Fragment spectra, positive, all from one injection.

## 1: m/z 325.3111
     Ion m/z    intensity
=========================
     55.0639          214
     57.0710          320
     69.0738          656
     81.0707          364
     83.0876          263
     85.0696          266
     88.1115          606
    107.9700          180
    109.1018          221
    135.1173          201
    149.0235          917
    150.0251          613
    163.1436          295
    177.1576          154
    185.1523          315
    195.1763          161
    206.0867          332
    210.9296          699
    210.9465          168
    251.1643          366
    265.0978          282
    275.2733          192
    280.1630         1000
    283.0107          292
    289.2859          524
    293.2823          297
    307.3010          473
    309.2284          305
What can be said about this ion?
Composition C21H41O2+; not identified further. A better scan would help confirm this. RT 4.1 min.

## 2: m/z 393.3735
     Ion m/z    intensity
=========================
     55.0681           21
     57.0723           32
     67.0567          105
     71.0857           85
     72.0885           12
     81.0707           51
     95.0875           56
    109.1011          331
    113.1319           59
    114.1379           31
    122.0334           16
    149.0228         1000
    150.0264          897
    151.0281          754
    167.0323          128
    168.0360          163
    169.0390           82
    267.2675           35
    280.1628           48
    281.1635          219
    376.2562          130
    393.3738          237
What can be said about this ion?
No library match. No formula scored well. Small ions: 113.1319 C8H17+, 109.1011 C8H13+, 81.0707 C6H9+, 71.0857 C5H11+. RT 4.6 min.

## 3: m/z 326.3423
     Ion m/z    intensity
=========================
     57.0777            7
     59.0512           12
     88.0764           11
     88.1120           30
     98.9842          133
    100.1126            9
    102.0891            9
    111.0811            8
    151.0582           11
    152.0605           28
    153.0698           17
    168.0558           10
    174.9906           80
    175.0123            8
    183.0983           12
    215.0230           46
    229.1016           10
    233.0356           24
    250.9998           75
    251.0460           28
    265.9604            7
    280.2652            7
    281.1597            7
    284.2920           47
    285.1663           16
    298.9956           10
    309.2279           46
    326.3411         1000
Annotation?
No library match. No formula scored well. Small ions: 111.0811 C7H11O+, 100.1126 C6H14N+, 88.1120 C5H14N+, 88.0764 C4H10NO+. RT 4.4 min.

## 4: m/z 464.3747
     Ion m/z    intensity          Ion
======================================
     74.0972         1000    C4H12N+
     88.1121           58    C5H14N+
    171.1387          116  C10H19O2+
    227.1985           26
    228.2027           46
    429.3781           45
    431.0983           22
    435.3289           14
    446.4041           22
    447.1205           40
    447.3483           64  C28H47O4+
    447.3835           66
    464.3742          919 C28H50NO4+ (precursor)
What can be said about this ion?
Ion formula probably C28H50NO4+. A better scan would help confirm this. RT 4.0 min.

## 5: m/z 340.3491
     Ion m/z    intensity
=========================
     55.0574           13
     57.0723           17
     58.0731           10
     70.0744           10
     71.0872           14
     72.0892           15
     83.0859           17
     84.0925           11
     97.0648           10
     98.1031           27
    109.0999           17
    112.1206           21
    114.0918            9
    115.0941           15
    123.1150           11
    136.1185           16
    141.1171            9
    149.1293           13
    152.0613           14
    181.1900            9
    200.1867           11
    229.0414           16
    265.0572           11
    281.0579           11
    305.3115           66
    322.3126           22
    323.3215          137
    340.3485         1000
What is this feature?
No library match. No formula scored well. Neutral losses: NH3 to 323.3215, H2O + NH3 to 305.3115. Small ions: 114.0918 C6H12NO+, 97.0648 C6H9O+, 83.0859 C6H11+. RT 4.5 min.

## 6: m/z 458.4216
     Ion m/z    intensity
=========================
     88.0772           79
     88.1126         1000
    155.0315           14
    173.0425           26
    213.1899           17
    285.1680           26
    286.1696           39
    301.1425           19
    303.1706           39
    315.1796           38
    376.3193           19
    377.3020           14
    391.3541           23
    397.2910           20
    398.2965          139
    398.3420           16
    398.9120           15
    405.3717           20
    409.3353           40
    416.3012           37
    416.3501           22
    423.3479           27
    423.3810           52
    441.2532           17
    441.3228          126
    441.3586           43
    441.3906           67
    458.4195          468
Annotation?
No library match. Tentative formulas, best first: C27H56NO4+ (28% of fragment height). Small ions: 88.1126 C5H14N+. RT 4.2 min.

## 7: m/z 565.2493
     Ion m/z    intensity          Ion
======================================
     57.0715            7
    141.0697            7
    159.0801           11
    175.0154           10
    193.0393            9
    205.0399           11
    213.1627           11
    215.1413           40
    223.0510          157 C11H12O3P+
    241.0612           23 C11H14O4P+
    241.1937            7
    243.1743           12
    271.2053           60   C19H27O+
    279.1137          107 C15H20O3P+
    297.1251           20 C15H22O4P+
    321.0284            7
    335.1768           89 C19H28O3P+
    377.0920           13
    397.0601           35 C17H19O7P2+
    453.1229          134 C21H27O7P2+
    507.5450            7
    509.1850          464 C25H35O7P2+
    563.4411            7
    565.2479         1000 C29H43O7P2+ (precursor)
What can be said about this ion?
Ion formula probably C29H43O7P2+. RT 4.7 min.

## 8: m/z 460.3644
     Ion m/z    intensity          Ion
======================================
     57.0753           17
     71.0882           11
     85.1078           10
     95.0865           17
    109.0999           16
    135.1147           11
    159.0641          445   C7H11O4+
    267.2660           23
    302.1485           13
    348.1834           28
    379.3577           11
    383.3151         1000  C23H43O4+
    425.3246           29
    425.3499           11
    460.3635          970 C25H50NO6+ (precursor)
Best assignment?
Ion formula probably C25H50NO6+. RT 4.7 min.

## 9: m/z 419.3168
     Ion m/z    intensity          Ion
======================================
     57.0726           84
     71.0861          169     C5H11+
     85.1022          142
    123.0410           41
    127.1477          111     C9H19+
    135.1165           38    C10H15+
    137.0558           17
    141.1138           45
    149.0227          806    C8H5O3+
    167.0349           55
    184.0757           24
    216.1291           17
    217.1553           17
    251.0429           42
    275.1638          195  C17H23O3+
    293.1753          173  C17H25O4+
    298.9462           20
    301.1340           41
    307.1064           21
    316.9013           16
    316.9334           21
    325.0404           26
    358.9375           39
    359.0204           22
    401.2558           59
    401.3380           53
    401.4162           23
    419.3133         1000 C26H43O4+ (precursor)
What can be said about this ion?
Ion formula probably C26H43O4+. A better scan would help confirm this. RT 4.4 min.

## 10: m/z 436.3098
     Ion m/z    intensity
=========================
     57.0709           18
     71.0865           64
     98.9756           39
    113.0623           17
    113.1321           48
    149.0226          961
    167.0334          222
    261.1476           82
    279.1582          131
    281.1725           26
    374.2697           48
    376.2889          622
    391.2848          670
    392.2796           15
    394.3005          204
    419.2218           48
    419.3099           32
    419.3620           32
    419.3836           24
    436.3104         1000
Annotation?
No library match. No formula scored well. Neutral losses: C2H4O2 to 376.2889. Small ions: 113.1321 C8H17+. RT 4.6 min.

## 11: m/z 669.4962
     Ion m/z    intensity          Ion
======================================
     86.0971            5
    146.9810           10
    446.4349            6
    464.4469            6
    486.4281          247
    610.4210          353 C32H62NNaO6P+
    669.4945         1000 C35H71N2NaO6P+ (precursor)
Identity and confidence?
Tentatively the lipid SM 30:1;O2 (C35H71N2O6P, [M+Na]+). RT 4.4 min.

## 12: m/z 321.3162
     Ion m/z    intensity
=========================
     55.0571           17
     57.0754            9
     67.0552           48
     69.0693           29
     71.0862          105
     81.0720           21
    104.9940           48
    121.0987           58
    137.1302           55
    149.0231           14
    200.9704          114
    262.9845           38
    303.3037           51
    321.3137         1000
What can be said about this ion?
Ion formula probably C22H41O+. A better scan would help confirm this. RT 4.5 min.

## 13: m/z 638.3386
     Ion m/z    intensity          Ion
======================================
    215.1427           14
    223.0512           55 C11H12O3P+
    271.2057           42   C19H27O+
    279.1142           51 C15H20O3P+
    335.1773           61
    397.0599           14
    453.1236           88 C21H27O7P2+
    509.1864          302 C25H35O7P2+
    565.2485          206 C29H43O7P2+
    621.3115         1000 C33H51O7P2+
    638.3365          146 C33H54NO7P2+ (precursor)
Which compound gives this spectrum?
Ion formula probably C33H54NO7P2+. RT 4.7 min.
Possible structures for C33H50O7P2 [M+NH4]+ (probability): CC(C)(C)c1ccc(OP2OCC3(CO2)COP(=O)(Oc2ccc(C(C)(C)C)cc2C(C)(C)C)OC3)c(C(C)(C)C)c1, p=39%; not listed, p=61%

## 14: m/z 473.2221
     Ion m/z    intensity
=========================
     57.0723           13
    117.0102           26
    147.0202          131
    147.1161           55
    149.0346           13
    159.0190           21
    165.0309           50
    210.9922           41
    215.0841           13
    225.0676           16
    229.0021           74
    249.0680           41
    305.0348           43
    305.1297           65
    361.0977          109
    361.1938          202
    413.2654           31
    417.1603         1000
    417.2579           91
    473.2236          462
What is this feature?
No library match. No formula scored well. Neutral losses: C4H8 to 417.1603. Small ions: 147.1161 C11H15+. RT 4.6 min.

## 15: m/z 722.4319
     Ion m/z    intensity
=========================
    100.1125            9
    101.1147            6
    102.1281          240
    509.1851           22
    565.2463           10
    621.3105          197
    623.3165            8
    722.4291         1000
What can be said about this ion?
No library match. Tentative formulas, best first: C35H64NO14+ (95% of fragment height). Small ions: 102.1281 C6H16N+. RT 4.7 min.

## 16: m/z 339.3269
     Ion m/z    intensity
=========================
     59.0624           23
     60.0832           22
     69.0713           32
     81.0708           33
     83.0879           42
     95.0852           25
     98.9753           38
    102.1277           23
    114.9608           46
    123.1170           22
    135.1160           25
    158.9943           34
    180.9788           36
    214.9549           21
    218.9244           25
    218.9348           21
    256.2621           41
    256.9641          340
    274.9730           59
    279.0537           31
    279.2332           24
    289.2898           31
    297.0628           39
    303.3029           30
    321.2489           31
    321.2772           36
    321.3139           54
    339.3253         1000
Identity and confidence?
Ion formula probably C22H43O2+. RT 4.3 min.

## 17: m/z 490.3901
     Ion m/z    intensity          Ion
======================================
     55.0605           23
     83.0874           43
     88.1172           32
    100.1123          879    C6H14N+
    149.0226           67    C8H5O3+
    169.0915           12
    185.0811           12
    204.9798           19
    255.2380           14
    279.1610           11
    291.1575           12
    318.1115           12
    327.2851           16
    391.2818           20
    412.7927           18
    430.2452           14
    455.3383           87
    455.3561           42
    472.3811           10
    472.4175           25
    473.2987           20
    473.3662           20
    490.3895         1000 C30H52NO4+ (precursor)
Identity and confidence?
Ion C30H52NO4+, likely [M+H]+ of C30H51NO4; structure open. A better scan would help confirm this. RT 4.0 min.

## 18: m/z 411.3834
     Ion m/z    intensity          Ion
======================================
     57.0722           37
     67.0553           76
     69.0711           10
     81.0710           73
     85.1028           13
     88.1124           17
     95.0867           52
     97.1024           26
    109.1011          742     C8H13+
    111.1172            9
    123.1152           22
    127.1114          196    C8H15O+
    133.0972           10
    137.1332           10
    161.1319           18
    175.1505           11
    177.1619           15
    193.1566            8
    255.2335           18
    261.0392           15
    267.2684           57   C18H35O+
    301.1356           10
    369.3380           11
    379.3646           22
    393.3742          179  C26H49O2+
    411.3835         1000 C26H51O3+ (precursor)
Identity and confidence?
Composition C26H51O3+; not identified further. A better scan would help confirm this. RT 4.6 min.

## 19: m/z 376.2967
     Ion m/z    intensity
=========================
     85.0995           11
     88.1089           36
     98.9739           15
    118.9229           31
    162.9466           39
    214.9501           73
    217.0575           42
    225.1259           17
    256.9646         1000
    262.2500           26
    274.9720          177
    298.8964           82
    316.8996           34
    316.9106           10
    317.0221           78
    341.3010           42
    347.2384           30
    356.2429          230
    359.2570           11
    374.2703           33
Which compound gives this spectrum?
Ion formula probably C22H43KNO+. This ion alone may not settle the call. RT 4.6 min.

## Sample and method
Organism or sample type: Homo sapiens
Preparation in this study: Serum lipid extraction.
Sample metadata: material: serum; method: LC-QTOF positive mode; clinical group: secondary progressive multiple sclerosis
Dataset: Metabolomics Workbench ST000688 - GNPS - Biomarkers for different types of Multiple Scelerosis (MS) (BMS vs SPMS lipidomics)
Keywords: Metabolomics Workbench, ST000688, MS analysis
